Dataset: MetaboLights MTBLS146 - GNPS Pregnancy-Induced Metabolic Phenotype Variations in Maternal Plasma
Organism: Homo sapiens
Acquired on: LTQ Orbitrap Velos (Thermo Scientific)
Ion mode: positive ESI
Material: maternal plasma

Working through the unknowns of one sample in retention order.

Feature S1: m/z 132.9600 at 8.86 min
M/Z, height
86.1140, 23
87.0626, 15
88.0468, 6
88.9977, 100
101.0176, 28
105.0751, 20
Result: Likely inorganic or metal-containing ion. A better scan would help confirm this.

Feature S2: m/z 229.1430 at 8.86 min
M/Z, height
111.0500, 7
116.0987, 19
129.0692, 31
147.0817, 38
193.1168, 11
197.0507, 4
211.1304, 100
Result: Composition C12H21O4+; not identified further. A better scan would help confirm this.

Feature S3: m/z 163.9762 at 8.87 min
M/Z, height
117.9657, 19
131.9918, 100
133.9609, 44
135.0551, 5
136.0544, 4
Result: Likely inorganic or metal-containing ion. A better scan would help confirm this.

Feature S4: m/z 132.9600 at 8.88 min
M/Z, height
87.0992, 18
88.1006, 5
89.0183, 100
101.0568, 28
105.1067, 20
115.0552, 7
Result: Likely inorganic or metal-containing ion. A better scan would help confirm this.

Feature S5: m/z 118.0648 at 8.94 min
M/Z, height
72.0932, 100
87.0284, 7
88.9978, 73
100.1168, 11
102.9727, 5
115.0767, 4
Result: Ion formula probably C8H8N+. A better scan would help confirm this. Some main peaks are unassigned, so the spectrum may be mixed.

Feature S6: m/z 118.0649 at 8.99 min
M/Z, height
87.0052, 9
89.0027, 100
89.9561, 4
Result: Ion formula probably C8H8N+. A better scan would help confirm this. Some main peaks are unassigned, so the spectrum may be mixed.

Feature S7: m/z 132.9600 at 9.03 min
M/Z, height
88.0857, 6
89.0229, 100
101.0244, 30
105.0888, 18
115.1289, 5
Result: Likely inorganic or metal-containing ion. A better scan would help confirm this.

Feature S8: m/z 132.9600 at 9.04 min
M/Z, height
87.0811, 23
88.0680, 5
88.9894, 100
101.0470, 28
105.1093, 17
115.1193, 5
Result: Likely inorganic or metal-containing ion. A better scan would help confirm this.
